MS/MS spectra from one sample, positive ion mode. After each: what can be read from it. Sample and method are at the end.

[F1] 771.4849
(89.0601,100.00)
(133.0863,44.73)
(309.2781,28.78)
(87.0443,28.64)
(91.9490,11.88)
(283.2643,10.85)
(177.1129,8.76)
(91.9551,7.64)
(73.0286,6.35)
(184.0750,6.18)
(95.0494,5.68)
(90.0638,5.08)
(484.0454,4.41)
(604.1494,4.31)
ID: By mass alone: 89.0601 C4H9O2+, 87.0443 C4H7O2+, 73.0286 C3H5O2+. No confident formula. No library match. Retention 2.9 min. Collision energy 27.5.

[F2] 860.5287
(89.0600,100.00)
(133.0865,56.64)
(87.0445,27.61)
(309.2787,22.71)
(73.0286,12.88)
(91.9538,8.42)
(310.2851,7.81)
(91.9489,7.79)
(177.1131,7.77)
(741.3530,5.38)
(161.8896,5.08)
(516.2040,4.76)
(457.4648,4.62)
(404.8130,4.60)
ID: By mass alone: 89.0600 C4H9O2+, 87.0445 C4H7O2+, 73.0286 C3H5O2+. No confident formula. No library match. Retention 2.6 min. Collision energy 27.5.

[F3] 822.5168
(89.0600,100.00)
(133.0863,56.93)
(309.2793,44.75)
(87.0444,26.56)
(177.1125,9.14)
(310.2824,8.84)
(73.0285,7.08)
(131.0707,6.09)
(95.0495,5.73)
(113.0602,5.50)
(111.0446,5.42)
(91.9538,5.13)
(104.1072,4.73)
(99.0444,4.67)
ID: By mass alone: 89.0600 C4H9O2+, 87.0444 C4H7O2+, 73.0285 C3H5O2+. No confident formula. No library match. Retention 2.9 min. Collision energy 27.5.

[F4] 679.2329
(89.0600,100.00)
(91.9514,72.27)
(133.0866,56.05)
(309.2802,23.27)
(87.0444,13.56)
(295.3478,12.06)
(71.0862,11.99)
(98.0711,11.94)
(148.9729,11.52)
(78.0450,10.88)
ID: By mass alone: 89.0600 C4H9O2+, 87.0444 C4H7O2+, 71.0862 C5H11+. No confident formula. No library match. Retention 2.6 min. Collision energy 27.5.

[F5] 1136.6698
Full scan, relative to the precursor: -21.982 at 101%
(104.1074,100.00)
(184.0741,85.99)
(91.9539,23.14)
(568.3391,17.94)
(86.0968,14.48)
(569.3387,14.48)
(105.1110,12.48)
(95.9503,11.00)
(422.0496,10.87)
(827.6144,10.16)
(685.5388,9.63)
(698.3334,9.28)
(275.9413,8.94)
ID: Tentative composition C60H101N2O14P2+. The selected precursor is its M+1 isotope peak. Confidence 0.86. Retention 2.5 min. Collision energy 27.5.

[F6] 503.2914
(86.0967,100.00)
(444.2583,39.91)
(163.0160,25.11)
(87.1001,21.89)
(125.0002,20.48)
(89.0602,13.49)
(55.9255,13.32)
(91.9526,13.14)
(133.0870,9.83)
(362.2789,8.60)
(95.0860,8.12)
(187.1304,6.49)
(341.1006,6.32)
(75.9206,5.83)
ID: By mass alone: 95.0860 C7H11+, 89.0602 C4H9O2+, 86.0967 C5H12N+. No confident formula. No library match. The spectrum may be mixed. Retention 2.8 min. Collision energy 27.5.

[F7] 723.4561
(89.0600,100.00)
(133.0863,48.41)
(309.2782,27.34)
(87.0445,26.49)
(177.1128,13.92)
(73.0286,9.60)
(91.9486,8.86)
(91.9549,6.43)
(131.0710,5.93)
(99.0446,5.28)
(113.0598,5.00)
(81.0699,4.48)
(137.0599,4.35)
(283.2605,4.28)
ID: By mass alone: 89.0600 C4H9O2+, 87.0445 C4H7O2+, 73.0286 C3H5O2+. No confident formula. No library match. Retention 2.7 min. Collision energy 27.5.

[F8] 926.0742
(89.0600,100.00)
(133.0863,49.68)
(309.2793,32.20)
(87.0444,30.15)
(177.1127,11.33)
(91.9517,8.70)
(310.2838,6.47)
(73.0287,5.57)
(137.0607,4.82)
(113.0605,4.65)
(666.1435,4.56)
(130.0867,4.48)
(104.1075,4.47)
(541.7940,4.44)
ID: By mass alone: 89.0600 C4H9O2+, 87.0444 C4H7O2+, 73.0287 C3H5O2+. No confident formula. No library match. The spectrum may be mixed. Retention 2.8 min. Collision energy 27.5.

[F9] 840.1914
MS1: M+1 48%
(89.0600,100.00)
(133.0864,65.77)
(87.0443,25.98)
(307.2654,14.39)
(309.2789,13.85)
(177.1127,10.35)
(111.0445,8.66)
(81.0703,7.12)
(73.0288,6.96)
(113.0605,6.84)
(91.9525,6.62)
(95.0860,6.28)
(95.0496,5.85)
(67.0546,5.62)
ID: By mass alone: 95.0860 C7H11+, 89.0600 C4H9O2+, 87.0443 C4H7O2+, 81.0703 C6H9+, 73.0288 C3H5O2+, 67.0546 C5H7+. No confident formula. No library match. Retention 2.6 min. Collision energy 27.5.

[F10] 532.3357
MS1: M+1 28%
(184.0739,100.00) C5H15NO4P+
(104.1074,75.63) C5H14NO+
(86.0966,9.93) C5H12N+
(532.3420,7.40) precursor
(514.3307,6.37) C27H49NO6P+ (loss of H2O)
ID: Probably LPC 19:3, C27H50NO7P, as [M+H]+. Confidence 0.77. Retention 2.7 min. Collision energy 27.5.

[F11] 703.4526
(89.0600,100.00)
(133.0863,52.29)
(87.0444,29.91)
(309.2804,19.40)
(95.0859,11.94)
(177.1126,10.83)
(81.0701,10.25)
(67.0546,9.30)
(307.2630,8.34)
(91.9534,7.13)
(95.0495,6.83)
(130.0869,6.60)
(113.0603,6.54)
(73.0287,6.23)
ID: By mass alone: 95.0859 C7H11+, 89.0600 C4H9O2+, 87.0444 C4H7O2+, 81.0701 C6H9+, 73.0287 C3H5O2+, 67.0546 C5H7+. No confident formula. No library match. The spectrum may be mixed. Retention 2.9 min. Collision energy 27.5.

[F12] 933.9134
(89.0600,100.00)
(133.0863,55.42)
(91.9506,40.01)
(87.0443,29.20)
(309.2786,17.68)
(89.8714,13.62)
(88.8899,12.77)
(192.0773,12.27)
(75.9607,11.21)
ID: By mass alone: 89.0600 C4H9O2+, 87.0443 C4H7O2+. No confident formula. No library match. Retention 2.6 min. Collision energy 27.5.

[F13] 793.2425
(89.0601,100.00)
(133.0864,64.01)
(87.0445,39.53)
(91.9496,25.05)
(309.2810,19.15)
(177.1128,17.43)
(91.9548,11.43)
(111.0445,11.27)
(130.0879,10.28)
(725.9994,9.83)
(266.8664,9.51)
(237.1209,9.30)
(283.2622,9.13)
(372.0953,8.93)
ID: By mass alone: 130.0879 C6H12NO2+, 89.0601 C4H9O2+, 87.0445 C4H7O2+. No confident formula. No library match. Retention 2.5 min. Collision energy 27.5.

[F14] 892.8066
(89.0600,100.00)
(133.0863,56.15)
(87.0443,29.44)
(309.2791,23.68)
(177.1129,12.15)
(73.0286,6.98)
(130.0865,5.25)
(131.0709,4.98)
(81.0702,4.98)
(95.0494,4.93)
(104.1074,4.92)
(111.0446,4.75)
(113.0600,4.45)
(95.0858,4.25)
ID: By mass alone: 89.0600 C4H9O2+, 87.0443 C4H7O2+, 73.0286 C3H5O2+. No confident formula. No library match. The spectrum may be mixed. Retention 2.9 min. Collision energy 27.5.

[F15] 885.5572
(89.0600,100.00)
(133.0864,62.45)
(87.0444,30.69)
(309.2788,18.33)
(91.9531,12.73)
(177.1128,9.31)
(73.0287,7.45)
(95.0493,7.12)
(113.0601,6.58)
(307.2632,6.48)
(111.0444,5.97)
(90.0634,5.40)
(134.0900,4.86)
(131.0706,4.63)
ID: By mass alone: 89.0600 C4H9O2+, 87.0444 C4H7O2+, 73.0287 C3H5O2+. No confident formula. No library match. Retention 2.5 min. Collision energy 27.5.

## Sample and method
Organism: Mus musculus
Instrument: Thermo Q Exactive Orbitrap
Material: blood plasma
Medium: linoleic acid-enriched diet
Treatment: vehicle
Sample metadata: sample source: Plasma; diet: LA; chromatography: Reversed phase; Thermo Acclaim C30 (150 x 2.1mm,3um)
Data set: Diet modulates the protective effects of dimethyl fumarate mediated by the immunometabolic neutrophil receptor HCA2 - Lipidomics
